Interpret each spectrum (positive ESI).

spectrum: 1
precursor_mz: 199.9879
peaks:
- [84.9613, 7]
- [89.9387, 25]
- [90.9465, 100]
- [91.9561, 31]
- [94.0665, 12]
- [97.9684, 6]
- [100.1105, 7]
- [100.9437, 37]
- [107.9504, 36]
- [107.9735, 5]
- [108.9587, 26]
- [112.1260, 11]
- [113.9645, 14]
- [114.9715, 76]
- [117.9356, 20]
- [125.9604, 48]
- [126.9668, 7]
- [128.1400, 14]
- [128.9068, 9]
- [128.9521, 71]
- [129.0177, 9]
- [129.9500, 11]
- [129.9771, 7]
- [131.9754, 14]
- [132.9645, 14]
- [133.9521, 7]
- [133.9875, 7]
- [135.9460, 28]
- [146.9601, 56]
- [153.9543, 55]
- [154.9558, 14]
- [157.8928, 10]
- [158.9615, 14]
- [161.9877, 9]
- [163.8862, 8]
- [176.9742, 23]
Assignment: Reads as inorganic or metal-containing ion. tR 551 s.

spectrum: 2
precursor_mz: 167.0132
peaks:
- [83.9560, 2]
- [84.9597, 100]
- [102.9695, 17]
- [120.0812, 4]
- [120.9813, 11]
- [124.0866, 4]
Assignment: Reads as inorganic or metal-containing ion. tR 552 s.

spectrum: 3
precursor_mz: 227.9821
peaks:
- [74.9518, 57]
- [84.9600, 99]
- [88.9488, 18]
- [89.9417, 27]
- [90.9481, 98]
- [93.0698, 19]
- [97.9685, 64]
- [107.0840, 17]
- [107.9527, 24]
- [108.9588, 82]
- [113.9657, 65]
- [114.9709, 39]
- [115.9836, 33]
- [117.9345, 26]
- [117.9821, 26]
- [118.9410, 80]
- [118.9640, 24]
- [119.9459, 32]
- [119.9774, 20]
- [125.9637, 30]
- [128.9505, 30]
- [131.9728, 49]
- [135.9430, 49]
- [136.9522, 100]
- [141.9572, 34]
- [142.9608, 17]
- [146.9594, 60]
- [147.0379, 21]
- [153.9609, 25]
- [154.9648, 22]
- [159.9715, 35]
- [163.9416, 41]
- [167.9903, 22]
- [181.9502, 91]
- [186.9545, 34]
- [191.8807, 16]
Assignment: Reads as inorganic or metal-containing ion. tR 553 s.

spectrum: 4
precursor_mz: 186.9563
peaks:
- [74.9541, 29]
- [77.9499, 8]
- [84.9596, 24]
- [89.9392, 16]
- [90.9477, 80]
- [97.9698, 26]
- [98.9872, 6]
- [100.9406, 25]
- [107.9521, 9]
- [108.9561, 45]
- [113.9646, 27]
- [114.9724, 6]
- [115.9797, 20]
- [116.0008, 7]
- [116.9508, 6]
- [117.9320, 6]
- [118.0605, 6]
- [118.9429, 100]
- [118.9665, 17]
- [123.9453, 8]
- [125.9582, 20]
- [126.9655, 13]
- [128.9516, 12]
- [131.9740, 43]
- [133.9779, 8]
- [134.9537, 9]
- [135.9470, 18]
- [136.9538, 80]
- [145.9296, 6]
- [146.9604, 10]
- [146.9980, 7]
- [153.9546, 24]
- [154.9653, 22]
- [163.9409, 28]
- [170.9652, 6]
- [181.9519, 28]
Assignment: Reads as inorganic or metal-containing ion. tR 554 s.

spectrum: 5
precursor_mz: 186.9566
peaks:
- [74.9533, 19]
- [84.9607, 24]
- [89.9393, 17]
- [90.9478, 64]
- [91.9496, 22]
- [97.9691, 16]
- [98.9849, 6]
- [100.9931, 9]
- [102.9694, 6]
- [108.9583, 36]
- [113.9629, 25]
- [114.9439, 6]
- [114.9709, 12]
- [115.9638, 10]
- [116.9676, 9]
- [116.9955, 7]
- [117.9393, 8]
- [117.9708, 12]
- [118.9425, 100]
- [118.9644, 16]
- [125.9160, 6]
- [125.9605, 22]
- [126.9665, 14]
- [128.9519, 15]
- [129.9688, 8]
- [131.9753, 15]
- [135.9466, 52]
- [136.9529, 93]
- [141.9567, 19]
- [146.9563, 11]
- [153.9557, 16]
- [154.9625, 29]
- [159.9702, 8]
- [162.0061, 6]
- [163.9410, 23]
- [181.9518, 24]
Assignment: Best ion formula, uncertain: C4H5Cl2O4+. This scan alone may not settle the call. Much of the strong signal is not assigned to this ion. tR 555 s.

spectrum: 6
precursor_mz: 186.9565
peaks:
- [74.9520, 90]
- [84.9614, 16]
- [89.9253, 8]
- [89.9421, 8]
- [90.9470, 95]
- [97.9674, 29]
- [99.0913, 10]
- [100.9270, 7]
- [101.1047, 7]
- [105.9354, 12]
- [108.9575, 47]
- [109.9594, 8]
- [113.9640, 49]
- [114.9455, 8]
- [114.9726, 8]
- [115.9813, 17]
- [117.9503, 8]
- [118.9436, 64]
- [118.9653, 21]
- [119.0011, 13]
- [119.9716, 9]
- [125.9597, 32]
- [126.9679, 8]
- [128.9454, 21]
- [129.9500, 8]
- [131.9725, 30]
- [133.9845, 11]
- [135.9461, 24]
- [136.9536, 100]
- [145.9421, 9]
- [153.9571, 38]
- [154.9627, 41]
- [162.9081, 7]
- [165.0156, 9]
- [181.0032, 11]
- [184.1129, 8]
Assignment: Reads as inorganic or metal-containing ion. tR 557 s.

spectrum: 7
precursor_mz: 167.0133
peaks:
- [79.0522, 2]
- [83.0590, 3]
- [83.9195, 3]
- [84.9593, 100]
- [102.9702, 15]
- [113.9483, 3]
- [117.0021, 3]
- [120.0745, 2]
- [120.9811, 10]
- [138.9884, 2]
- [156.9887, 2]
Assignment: Reads as inorganic or metal-containing ion. tR 558 s.

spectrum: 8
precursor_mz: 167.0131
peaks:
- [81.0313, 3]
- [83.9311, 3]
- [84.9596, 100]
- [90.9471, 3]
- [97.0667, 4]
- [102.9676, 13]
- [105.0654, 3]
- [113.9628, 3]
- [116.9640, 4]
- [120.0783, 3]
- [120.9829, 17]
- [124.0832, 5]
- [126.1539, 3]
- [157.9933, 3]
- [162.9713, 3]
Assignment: Reads as inorganic or metal-containing ion. tR 563 s.

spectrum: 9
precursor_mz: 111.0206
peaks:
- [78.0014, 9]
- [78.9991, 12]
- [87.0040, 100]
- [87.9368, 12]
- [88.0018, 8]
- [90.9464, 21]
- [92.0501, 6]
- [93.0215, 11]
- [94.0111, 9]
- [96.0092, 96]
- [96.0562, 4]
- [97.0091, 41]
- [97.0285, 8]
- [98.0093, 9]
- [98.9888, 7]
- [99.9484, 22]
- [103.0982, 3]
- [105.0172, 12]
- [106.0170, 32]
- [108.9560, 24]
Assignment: Small ions: 96.0092 C4H2NO2+. No formula scored well. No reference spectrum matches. tR 566 s.

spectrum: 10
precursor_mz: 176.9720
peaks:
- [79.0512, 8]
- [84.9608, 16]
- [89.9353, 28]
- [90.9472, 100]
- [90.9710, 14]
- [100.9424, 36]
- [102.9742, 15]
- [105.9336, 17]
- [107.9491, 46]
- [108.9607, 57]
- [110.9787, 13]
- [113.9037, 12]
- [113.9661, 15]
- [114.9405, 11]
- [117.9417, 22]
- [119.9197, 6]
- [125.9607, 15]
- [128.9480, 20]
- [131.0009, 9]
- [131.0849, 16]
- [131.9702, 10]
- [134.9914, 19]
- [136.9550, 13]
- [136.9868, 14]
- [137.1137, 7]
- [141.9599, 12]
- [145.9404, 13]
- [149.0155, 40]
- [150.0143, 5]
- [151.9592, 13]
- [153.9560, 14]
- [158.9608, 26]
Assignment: Best ion formula, uncertain: CH7O6P2+. Much of the strong signal is not assigned to this ion. tR 567 s.

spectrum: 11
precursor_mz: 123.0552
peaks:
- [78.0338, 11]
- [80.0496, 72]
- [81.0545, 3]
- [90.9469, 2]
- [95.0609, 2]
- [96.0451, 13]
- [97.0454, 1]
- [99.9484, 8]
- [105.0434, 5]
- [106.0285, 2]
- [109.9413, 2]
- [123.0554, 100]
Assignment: [M+H]+ of C6H6N2O, probably Nicotinamide, NC(=O)c1cccnc1. Likely class: Pyridines and derivatives. tR 571 s.
Chance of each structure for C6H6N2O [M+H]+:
- Nicotinamide, NC(=O)c1cccnc1 0.89
- something else 0.11
Fragment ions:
- 78.0338 = C5H4N+ (CH3NO lost)
- 80.0496 = C5H6N+ (HNCO lost)
- 96.0451 = C5H6NO+ (HCN lost)
- 105.0434 = C6H5N2+ (H2O lost)
- 123.0554 = C6H7N2O+ (precursor)

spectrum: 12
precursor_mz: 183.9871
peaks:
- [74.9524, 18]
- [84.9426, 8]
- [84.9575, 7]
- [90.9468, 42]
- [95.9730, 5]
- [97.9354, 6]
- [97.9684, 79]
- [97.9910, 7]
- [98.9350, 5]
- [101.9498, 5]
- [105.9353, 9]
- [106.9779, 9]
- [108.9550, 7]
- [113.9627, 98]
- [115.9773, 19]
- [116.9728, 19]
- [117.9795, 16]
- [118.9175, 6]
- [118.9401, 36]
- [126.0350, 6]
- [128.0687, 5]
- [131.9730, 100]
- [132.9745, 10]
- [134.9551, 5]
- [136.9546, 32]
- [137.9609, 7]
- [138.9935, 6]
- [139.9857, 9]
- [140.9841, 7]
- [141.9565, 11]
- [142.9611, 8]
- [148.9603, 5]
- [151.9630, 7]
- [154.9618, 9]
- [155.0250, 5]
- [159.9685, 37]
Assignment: Reads as inorganic or metal-containing ion. tR 571 s.

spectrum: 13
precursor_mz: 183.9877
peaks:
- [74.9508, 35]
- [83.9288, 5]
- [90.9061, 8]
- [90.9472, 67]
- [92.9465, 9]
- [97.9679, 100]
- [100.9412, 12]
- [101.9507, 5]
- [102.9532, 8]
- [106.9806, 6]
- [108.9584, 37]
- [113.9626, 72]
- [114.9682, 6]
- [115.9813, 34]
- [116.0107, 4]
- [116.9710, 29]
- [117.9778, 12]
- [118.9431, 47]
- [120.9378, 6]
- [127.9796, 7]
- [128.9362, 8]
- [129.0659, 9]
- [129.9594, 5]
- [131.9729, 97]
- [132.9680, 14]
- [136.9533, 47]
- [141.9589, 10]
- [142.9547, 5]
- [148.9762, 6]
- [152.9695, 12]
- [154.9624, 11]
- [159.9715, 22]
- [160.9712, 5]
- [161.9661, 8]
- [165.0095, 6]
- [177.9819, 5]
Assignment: Reads as inorganic or metal-containing ion. tR 572 s.

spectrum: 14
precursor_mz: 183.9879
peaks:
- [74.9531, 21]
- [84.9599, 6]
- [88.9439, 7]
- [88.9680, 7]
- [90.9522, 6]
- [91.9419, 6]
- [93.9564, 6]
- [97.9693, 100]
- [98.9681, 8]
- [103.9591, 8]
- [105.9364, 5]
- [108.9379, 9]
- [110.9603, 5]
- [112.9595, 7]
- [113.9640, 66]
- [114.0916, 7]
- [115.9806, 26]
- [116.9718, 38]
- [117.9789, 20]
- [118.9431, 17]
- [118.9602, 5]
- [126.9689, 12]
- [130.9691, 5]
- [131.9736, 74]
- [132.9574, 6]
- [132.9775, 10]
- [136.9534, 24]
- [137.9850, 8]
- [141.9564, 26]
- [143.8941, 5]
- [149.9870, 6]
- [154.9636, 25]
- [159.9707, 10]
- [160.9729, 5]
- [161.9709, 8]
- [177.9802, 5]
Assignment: Reads as inorganic or metal-containing ion. tR 574 s.

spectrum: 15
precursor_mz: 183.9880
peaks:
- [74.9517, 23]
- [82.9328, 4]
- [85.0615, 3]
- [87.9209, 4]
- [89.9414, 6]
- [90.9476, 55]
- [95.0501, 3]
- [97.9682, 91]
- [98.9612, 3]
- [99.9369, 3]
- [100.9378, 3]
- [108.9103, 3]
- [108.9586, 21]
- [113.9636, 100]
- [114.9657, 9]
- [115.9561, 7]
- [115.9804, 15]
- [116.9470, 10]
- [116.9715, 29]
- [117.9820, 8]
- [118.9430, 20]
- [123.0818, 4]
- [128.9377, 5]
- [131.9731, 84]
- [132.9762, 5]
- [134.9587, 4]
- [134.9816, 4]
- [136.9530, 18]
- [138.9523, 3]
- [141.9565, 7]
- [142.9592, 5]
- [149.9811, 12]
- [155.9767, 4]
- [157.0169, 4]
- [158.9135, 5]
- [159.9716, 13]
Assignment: Reads as inorganic or metal-containing ion. tR 575 s.

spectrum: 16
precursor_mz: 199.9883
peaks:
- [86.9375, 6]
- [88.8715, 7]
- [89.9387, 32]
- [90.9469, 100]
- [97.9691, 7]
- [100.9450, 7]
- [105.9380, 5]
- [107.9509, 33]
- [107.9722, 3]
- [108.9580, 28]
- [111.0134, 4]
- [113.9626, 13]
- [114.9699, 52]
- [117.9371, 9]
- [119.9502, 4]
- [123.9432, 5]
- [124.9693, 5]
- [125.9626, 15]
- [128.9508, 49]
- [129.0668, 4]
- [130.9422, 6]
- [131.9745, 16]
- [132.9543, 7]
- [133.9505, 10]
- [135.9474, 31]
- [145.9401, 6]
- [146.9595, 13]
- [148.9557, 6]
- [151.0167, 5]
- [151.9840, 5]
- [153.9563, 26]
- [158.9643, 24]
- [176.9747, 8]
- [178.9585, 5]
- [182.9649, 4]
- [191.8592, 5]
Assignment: Reads as inorganic or metal-containing ion. tR 576 s.

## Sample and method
Sample origin: Mus musculus
Acquired on: maXis
This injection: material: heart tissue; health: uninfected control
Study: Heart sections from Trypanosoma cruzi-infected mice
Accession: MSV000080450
